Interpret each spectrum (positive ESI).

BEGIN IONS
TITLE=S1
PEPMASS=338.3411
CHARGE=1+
338.3421 100 precursor
321.3153 32 C22H41O+ (NH3 lost)
303.3048 30 C22H39+ (H2O + NH3 lost)
97.1010 15 C7H13+
135.1170 11 C10H15+
114.0913 11 C6H12NO+
149.1326 11 C11H17+ (C11H27NO lost)
111.1168 10 C8H15+
128.1071 10 C7H14NO+
95.0853 9 C7H11+
END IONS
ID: Tentatively the lipid FA 22:1 amide (C22H43NO, [M+H]+). (p = 0.60). tR 14.1 min.

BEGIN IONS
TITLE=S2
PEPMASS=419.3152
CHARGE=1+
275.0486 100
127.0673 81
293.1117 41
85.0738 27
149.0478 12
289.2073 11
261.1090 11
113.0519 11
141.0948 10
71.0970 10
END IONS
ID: Composition C26H43O4+; not identified further. A better scan would help confirm this. Much of the strong signal is not assigned to this ion. tR 13.4 min.

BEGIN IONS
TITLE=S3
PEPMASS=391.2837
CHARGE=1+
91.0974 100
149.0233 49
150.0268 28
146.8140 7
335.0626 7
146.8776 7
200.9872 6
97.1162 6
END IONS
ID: Best ion formula, uncertain: C24H39O4+. A better scan would help confirm this. tR 14.7 min.

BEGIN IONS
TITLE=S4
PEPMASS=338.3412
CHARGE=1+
338.3420 100 precursor
321.3153 37 C22H41O+ (NH3 lost)
303.3048 36 C22H39+ (H2O + NH3 lost)
97.1010 16 C7H13+
135.1170 13 C10H15+
111.1167 11 C8H15+
114.0913 11 C6H12NO+
149.1325 11 C11H17+ (C11H27NO lost)
95.0853 10 C7H11+
128.1071 10 C7H14NO+
END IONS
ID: Tentatively the lipid FA 22:1 amide (C22H43NO, [M+H]+). (p = 0.60). tR 13.8 min.

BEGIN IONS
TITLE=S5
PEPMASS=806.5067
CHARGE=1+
806.5085 100 precursor
370.1736 22
588.3408 16
152.0068 6 C3H3N3NaO3+
219.1743 4
241.1564 4
END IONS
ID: [M+Na]+ of C48H69N3O6; a weak lead is CC(C)Cc1cc(Cn2c(=O)n(Cc3cc(CC(C)C)c(O)c(C(C)(C)C)c3)c(=O)n(Cc3cc(CC(C)C)c(O)c(C(C)(C)C)c3)c2=O)cc(C(C)(C)C)c1O or something close to it. Likely class: Benzene and substituted derivatives. (p = 0.51). tR 14.4 min.
Chance of each structure for C48H69N3O6 [M+Na]+: 0.30 Irganox 3114, CC(C)(C)c1cc(Cn2c(=O)n(Cc3cc(C(C)(C)C)c(O)c(C(C)(C)C)c3)c(=O)n(Cc3cc(C(C)(C)C)c(O)c(C(C)(C)C)c3)c2=O)cc(C(C)(C)C)c1O; 0.03 CC(C)Cc1cc(Cn2c(=O)n(Cc3cc(CC(C)C)c(O)c(C(C)(C)C)c3)c(=O)n(Cc3cc(CC(C)C)c(O)c(C(C)(C)C)c3)c2=O)cc(C(C)(C)C)c1O; 0.67 not listed

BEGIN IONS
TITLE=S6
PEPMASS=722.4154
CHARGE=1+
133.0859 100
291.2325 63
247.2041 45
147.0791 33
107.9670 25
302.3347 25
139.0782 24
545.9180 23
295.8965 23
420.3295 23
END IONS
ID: Tentative formulas, best first: C35H64NO12S+ 0.10. tR 12.4 min.

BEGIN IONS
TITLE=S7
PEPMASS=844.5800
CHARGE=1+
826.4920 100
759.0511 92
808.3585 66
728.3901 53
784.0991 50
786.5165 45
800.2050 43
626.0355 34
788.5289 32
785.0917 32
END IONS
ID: Best ion formula, uncertain: C49H83NO8P+. A better scan would help confirm this. Much of the strong signal is not assigned to this ion. tR 14.6 min.

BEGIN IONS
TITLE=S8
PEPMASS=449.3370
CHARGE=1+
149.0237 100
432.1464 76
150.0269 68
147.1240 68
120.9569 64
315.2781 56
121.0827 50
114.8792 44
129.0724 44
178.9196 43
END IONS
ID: Best ion formula, uncertain: C26H45N2O4+. A better scan would help confirm this. tR 13.5 min.

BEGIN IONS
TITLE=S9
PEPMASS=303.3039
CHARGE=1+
303.3047 100 precursor
135.1169 15 C10H15+ (C12H24 lost)
149.1325 12 C11H17+ (C11H22 lost)
121.1011 10 C9H13+ (C13H26 lost)
163.1481 7 C12H19+ (C10H20 lost)
95.0853 5 C7H11+
177.1639 4 C13H21+ (C9H18 lost)
109.1011 4 C8H13+ (C14H26 lost)
107.0854 4 C8H11+ (C14H28 lost)
191.1795 3 C14H23+ (C8H16 lost)
END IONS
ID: Best ion formula, uncertain: C22H39+. (p = 0.80). tR 13.9 min.

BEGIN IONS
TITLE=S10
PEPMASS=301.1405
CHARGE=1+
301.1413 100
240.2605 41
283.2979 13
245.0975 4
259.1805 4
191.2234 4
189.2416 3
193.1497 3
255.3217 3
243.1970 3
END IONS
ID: Composition C16H22NaO4+; not identified further. This ion alone may not settle the call. tR 13.6 min.

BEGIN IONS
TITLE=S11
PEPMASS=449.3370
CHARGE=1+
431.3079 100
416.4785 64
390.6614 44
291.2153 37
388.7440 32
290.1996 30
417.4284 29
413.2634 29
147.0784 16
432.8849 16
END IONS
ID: Composition C26H45N2O4+; not identified further. A better scan would help confirm this. Much of the strong signal is not assigned to this ion. tR 13.5 min.

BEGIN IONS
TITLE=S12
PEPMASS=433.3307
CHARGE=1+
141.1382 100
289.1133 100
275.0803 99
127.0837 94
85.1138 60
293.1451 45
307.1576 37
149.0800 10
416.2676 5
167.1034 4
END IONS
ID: Best ion formula, uncertain: C27H45O4+. A better scan would help confirm this. Much of the strong signal is not assigned to this ion. tR 14.3 min.

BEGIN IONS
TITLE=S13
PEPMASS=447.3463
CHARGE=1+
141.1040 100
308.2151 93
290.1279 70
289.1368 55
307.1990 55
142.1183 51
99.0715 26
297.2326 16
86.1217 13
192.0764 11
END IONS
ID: Best ion formula, uncertain: C28H47O4+. A better scan would help confirm this. Much of the strong signal is not assigned to this ion. tR 14.8 min.

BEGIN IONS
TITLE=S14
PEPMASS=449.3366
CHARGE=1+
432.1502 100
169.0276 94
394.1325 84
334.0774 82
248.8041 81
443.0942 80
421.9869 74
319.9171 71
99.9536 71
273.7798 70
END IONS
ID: Best ion formula, uncertain: C26H45N2O4+. A better scan would help confirm this. tR 12.5 min.

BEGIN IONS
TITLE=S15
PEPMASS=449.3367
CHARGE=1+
169.0259 100 C6H5N2O4+
112.9996 22 C3HN2O3+
149.0228 20 C8H5O3+
432.1557 14
123.1158 14 C9H15+
139.9318 12
331.7952 10
116.9727 10
297.0194 10
285.2784 10 C18H37O2+ (C8H8N2O2 lost)
END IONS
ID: Best ion formula, uncertain: C26H45N2O4+. A better scan would help confirm this. (p = 0.77). tR 12.9 min.

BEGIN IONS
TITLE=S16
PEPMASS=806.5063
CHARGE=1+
588.2946 100
370.0793 51
241.1040 8 C10H18NaO5+
END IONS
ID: C48H69N3NaO6+; most likely C48H69N3O6 as [M+Na]+. No structure assigned. Likely class: Benzene and substituted derivatives. A better scan would help confirm this. (p = 0.75). tR 14.6 min.
Chance of each structure for C48H69N3O6 [M+Na]+: 0.30 Irganox 3114, CC(C)(C)c1cc(Cn2c(=O)n(Cc3cc(C(C)(C)C)c(O)c(C(C)(C)C)c3)c(=O)n(Cc3cc(C(C)(C)C)c(O)c(C(C)(C)C)c3)c2=O)cc(C(C)(C)C)c1O; 0.70 not listed

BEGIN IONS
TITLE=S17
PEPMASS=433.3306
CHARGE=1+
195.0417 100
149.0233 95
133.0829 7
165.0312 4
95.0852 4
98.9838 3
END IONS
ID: Best ion formula, uncertain: C27H45O4+. tR 14.5 min.

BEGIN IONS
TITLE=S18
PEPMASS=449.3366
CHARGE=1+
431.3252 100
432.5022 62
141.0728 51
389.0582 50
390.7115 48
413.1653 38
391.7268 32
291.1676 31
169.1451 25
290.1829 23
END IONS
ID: Best ion formula, uncertain: C26H45N2O4+. A better scan would help confirm this. Much of the strong signal is not assigned to this ion. tR 12.5 min.

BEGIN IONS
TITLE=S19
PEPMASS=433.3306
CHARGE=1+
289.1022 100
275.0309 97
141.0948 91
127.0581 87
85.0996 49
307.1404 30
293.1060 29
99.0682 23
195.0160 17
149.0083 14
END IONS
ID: Best ion formula, uncertain: C27H45O4+. A better scan would help confirm this. Much of the strong signal is not assigned to this ion. tR 14.5 min.

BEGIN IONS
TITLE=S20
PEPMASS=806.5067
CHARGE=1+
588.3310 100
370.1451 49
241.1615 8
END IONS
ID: C48H69N3NaO6+; most likely C48H69N3O6 as [M+Na]+. No structure assigned. Likely class: Benzene and substituted derivatives. A better scan would help confirm this. (p = 0.75). tR 14.4 min.
Chance of each structure for C48H69N3O6 [M+Na]+: 0.30 Irganox 3114, CC(C)(C)c1cc(Cn2c(=O)n(Cc3cc(C(C)(C)C)c(O)c(C(C)(C)C)c3)c(=O)n(Cc3cc(C(C)(C)C)c(O)c(C(C)(C)C)c3)c2=O)cc(C(C)(C)C)c1O; 0.70 not listed

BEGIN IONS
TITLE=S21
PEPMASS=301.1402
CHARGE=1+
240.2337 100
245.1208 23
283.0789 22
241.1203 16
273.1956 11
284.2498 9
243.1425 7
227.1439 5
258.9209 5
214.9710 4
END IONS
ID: Best ion formula, uncertain: C16H22NaO4+. A better scan would help confirm this. tR 14.3 min.

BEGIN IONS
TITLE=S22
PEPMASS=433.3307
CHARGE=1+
149.0233 100 C8H5O3+
195.0417 98
98.9840 6
165.0314 4
END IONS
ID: Best ion formula, uncertain: C27H45O4+. (p = 0.63). tR 14.9 min.

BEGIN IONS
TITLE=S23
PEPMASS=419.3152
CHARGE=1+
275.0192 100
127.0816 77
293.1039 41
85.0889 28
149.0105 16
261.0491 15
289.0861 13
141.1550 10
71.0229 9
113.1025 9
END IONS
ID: Composition C26H43O4+; not identified further. A better scan would help confirm this. Much of the strong signal is not assigned to this ion. tR 13.5 min.

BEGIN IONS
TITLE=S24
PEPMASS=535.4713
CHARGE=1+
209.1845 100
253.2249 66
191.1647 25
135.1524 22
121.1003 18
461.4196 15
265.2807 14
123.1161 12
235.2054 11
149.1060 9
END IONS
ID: Best ion formula, uncertain: C34H63O4+. tR 14.0 min.

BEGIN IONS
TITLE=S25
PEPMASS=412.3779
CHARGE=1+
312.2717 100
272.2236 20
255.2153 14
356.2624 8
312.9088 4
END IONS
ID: Composition C25H50NO3+; not identified further. A better scan would help confirm this. Much of the strong signal is not assigned to this ion. tR 12.8 min.

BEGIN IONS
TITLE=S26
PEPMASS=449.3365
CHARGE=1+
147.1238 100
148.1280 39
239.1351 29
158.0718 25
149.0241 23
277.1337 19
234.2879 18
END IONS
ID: Best ion formula, uncertain: C26H45N2O4+. A better scan would help confirm this. tR 13.8 min.

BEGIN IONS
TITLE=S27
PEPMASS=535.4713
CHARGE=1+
535.4717 100 precursor
109.1011 33 C8H13+
95.0852 30 C7H11+
121.1011 24 C9H13+
209.1900 21 C14H25O+
135.1169 20 C10H15+
97.1009 17 C7H13+
123.1168 15 C9H15+
191.1795 12 C14H23+
111.1167 9 C8H15+
END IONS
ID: Best ion formula, uncertain: C34H63O4+. tR 14.0 min.

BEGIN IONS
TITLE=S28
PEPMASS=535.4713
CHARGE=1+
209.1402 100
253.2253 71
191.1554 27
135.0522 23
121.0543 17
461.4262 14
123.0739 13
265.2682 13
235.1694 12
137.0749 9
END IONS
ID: Composition C34H63O4+; not identified further. A better scan would help confirm this. tR 13.9 min.

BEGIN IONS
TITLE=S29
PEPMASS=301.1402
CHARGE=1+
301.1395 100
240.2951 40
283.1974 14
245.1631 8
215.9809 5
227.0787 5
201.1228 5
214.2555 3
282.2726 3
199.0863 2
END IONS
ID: Best ion formula, uncertain: C16H22NaO4+. This ion alone may not settle the call. tR 14.0 min.

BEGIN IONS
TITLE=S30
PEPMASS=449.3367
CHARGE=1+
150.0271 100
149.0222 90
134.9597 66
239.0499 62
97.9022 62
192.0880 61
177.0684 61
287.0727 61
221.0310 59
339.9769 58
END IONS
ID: Best ion formula, uncertain: C26H45N2O4+. A better scan would help confirm this. tR 14.2 min.

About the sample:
Acquired on: LTQ Velos ETD
Preparation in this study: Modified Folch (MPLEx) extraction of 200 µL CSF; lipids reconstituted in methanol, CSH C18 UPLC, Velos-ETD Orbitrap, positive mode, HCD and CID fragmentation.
Method: lipidomics LC-MS/MS positive mode
Run type: pooled QC
Study: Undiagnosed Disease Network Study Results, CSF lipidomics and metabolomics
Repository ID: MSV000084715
